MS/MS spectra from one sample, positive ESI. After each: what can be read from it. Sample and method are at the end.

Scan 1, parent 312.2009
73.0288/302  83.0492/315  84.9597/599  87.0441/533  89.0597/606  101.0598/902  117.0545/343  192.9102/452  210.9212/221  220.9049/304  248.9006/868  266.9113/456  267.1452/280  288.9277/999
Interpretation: Peaks explained: 101.0598 C5H9O2+, 89.0597 C4H9O2+, 87.0441 C4H7O2+. Ion formula probably C13H30NO7+. RT = 104 s

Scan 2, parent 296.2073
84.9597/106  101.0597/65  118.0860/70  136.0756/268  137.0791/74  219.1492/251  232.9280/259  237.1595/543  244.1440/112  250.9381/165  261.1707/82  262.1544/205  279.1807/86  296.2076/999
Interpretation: Neutral losses: NH3 to 279.1807, H2O + NH3 to 261.1707. Low-mass fragments fit 118.0860 C5H12NO2+. RT = 105 s

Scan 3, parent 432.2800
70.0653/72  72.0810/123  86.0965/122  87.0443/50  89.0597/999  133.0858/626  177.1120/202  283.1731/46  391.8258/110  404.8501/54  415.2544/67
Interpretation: Main product ions: 177.1120 C8H17O4+, 89.0597 C4H9O2+. [M+NH4]+ of C18H38O10, probably Nonaethylene glycol, OCCOCCOCCOCCOCCOCCOCCOCCOCCO. Likely class: Organooxygen compounds. Confidence 0.85. RT = 105 s.
Possible structures for C18H38O10 [M+NH4]+ (probability): Nonaethylene glycol, OCCOCCOCCOCCOCCOCCOCCOCCOCCO 85%; none of these 15%

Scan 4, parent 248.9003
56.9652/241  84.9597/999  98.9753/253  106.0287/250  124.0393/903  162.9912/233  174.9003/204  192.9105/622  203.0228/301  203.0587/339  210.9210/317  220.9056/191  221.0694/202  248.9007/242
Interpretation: Neutral losses: CO to 220.9056, C2H2O3 to 174.9003. RT = 105 s

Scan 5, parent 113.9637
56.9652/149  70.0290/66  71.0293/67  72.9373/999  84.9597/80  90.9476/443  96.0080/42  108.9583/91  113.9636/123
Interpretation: Probably not a sample metabolite as such: iron adduct ion, FeC2H4NO+. Confidence 0.97. RT = 107 s

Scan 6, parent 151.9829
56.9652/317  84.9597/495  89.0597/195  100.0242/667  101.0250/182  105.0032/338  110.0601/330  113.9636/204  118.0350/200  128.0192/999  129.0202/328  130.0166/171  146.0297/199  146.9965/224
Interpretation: Unknown. RT = 107 s

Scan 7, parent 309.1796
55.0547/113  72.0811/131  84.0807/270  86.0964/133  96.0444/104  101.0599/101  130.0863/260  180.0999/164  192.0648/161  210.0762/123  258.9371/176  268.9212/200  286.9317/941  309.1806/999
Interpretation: Ion formula probably C16H25N2O4+. A better scan would help confirm this. RT = 108 s

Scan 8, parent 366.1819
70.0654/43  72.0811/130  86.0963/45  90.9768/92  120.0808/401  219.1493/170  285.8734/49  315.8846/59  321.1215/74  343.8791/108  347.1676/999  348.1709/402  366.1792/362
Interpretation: Low-mass fragments fit 120.0808 C8H10N+, 72.0811 C4H10N+. Commonly read as 120.0808 (phenylalanine immonium), though other structures fit. RT = 109 s

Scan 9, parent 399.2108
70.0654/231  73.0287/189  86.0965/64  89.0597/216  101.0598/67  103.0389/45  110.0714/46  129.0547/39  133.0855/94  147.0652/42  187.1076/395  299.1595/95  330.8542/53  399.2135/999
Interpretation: Tentative formulas, best first: C19H31N2O7+ (84% of fragment height). Low-mass fragments fit 129.0547 C6H9O3+, 103.0389 C4H7O3+, 101.0598 C5H9O2+, 89.0597 C4H9O2+, 86.0965 C5H12N+, 73.0287 C3H5O2+, 70.0654 C4H8N+. Commonly read as 89.0597 (polyethylene glycol unit), 86.0965 (leucine or isoleucine immonium), 70.0654 (proline immonium), though other structures fit. RT = 109 s

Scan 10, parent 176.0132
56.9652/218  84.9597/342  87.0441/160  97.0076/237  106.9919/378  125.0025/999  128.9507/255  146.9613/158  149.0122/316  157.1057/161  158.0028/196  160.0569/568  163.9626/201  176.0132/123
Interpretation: Probably not a sample metabolite as such: calcium adduct ion, CaC6H6N3O+. Confidence 0.83. RT = 109 s

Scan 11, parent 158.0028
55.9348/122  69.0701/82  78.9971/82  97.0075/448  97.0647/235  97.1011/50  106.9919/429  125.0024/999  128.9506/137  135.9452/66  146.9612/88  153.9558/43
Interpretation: No confident match or formula. RT = 110 s

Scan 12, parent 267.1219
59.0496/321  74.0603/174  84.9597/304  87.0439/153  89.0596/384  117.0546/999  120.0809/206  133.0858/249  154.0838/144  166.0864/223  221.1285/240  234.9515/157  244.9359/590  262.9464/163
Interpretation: Low-mass fragments fit 120.0809 C8H10N+, 117.0546 C5H9O3+, 89.0596 C4H9O2+, 87.0439 C4H7O2+, 74.0603 C3H8NO+, 59.0496 C3H7O+. Commonly read as 120.0809 (phenylalanine immonium), 89.0596 (polyethylene glycol unit), though other structures fit. RT = 110 s

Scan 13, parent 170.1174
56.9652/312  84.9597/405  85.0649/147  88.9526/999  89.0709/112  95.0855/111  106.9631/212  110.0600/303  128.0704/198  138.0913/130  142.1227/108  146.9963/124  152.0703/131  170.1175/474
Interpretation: Fragments: 128.0704 C6H10NO2+, 110.0600 C6H8NO+, 85.0649 C5H9O+. Likely formula C9H15NO2 ([M+H]+, ion C9H16NO2+). Much of the strong signal is not assigned to this ion. RT = 111 s

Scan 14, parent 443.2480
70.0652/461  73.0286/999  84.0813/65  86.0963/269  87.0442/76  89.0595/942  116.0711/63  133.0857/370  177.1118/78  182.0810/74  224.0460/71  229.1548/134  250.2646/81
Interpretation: Likely formula C20H34N4O7 ([M+H]+, ion C20H35N4O7+). A better scan would help confirm this. Confidence 0.88. RT = 111 s

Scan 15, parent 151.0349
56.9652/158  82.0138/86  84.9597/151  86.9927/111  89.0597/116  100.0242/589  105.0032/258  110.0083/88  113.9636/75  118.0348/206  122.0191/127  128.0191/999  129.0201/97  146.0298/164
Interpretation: Probably not a sample metabolite as such: magnesium adduct ion, MgC5H7N2O2+. A better scan would help confirm this. Confidence 0.77. RT = 111 s

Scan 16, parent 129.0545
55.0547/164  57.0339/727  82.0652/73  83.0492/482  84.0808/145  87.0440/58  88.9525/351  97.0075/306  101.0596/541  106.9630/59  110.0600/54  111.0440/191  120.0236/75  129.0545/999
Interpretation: Neutral losses: H2O to 111.0440, CO to 101.0596, CH2O2 to 83.0492, C2H2O3 to 55.0547. Low-mass fragments fit 87.0440 C4H7O2+, 83.0492 C5H7O+, 57.0339 C3H5O+, 55.0547 C4H7+. RT = 111 s

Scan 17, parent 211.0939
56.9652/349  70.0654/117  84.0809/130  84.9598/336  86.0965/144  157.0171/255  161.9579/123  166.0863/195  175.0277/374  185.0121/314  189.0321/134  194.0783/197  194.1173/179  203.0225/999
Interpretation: Low-mass fragments fit 70.0654 C4H8N+. RT = 112 s

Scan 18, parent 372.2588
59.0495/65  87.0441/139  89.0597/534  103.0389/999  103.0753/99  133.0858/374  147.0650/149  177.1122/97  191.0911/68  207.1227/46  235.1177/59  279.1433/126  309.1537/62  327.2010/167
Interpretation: Assigned ions: 103.0389 C4H7O3+, 89.0597 C4H9O2+. Likely formula C16H34O8 ([M+NH4]+, ion C16H38NO8+). Confidence 0.83. RT = 113 s.
Possible structures for C16H34O8 [M+NH4]+ (probability): CCOCCOCCOCCOCCOCCOCCOCCO 13%; none of these 87%

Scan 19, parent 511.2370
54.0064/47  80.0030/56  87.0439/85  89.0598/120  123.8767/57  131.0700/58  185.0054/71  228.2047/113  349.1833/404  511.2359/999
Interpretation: Ion formula probably C21H36N4NaO9+. This ion alone may not settle the call. Confidence 0.54. RT = 113 s

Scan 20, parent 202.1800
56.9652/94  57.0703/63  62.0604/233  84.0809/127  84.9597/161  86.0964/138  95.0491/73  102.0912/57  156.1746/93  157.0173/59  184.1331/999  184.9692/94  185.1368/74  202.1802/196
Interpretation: Peaks explained: 156.1746 C10H22N+, 86.0964 C5H12N+, 84.0809 C5H10N+, 62.0604 C2H8NO+. Likely formula C11H23NO2 ([M+H]+, ion C11H24NO2+). Much of the strong signal is not assigned to this ion. RT = 113 s

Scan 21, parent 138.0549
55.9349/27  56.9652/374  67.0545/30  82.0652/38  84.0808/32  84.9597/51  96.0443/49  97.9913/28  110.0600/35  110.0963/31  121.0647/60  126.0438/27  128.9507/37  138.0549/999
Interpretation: Ion formula C7H8NO2+; adduct and structure open. A better scan would help confirm this. RT = 115 s

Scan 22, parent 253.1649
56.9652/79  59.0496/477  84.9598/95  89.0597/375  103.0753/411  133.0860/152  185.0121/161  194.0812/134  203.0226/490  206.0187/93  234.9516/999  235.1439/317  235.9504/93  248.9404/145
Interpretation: Fragments: 103.0753 C5H11O2+, 59.0496 C3H7O+. Ion formula C11H25O6+; adduct and structure open. Much of the strong signal is not assigned to this ion. RT = 115 s

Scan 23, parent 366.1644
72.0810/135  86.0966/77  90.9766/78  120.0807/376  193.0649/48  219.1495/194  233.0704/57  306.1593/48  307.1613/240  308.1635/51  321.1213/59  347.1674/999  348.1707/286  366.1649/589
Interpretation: Low-mass fragments fit 120.0807 C8H10N+, 86.0966 C5H12N+, 72.0810 C4H10N+. Commonly read as 120.0807 (phenylalanine immonium), though other structures fit. RT = 116 s

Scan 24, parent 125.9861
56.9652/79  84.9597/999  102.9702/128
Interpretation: Probably not a sample metabolite as such: calcium adduct ion, CaC3H4NO2+. Confidence 0.65. RT = 116 s

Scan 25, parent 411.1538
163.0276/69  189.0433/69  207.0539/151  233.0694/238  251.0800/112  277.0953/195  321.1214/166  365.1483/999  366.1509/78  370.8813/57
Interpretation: Tentative formulas, best first: C14H27N4O8S+ (84% of fragment height). Neutral losses: CH2O2 to 365.1483. RT = 118 s

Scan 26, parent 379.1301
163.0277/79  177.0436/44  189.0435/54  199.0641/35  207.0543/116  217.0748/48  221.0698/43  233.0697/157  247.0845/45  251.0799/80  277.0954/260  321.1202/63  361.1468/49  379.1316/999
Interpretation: Likely metal adduct ion. Confidence 0.52. RT = 119 s

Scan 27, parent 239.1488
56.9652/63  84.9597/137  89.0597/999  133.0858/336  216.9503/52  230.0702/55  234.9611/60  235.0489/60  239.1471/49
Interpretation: [M+H]+ of C10H22O6, probably pentaethylene glycol, OCCOCCOCCOCCOCCO. Likely class: Organooxygen compounds. Confidence 0.84. RT = 120 s.
Possible structures for C10H22O6 [M+H]+ (probability): pentaethylene glycol, OCCOCCOCCOCCOCCO 84%; none of these 16%

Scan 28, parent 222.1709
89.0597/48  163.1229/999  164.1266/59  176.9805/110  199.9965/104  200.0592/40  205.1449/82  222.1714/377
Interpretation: Assigned ions: 205.1449 C11H17N4+, 163.1229 C10H15N2+. Ion formula probably C11H20N5+. Confidence 0.56. RT = 121 s

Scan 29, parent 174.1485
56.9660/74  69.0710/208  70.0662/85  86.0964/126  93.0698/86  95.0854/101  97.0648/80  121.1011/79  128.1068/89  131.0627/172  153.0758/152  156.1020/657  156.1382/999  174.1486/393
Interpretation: Ion formula C9H20NO2+; adduct and structure open. A better scan would help confirm this. Confidence 0.98. RT = 121 s.
Possible structures for C9H19NO2 [M+H]+ (probability): 9-aminononanoic acid, NCCCCCCCCC(=O)O 18%; none of these 82%

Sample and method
Source: Homo sapiens
Acquired on: Q Exactive
Study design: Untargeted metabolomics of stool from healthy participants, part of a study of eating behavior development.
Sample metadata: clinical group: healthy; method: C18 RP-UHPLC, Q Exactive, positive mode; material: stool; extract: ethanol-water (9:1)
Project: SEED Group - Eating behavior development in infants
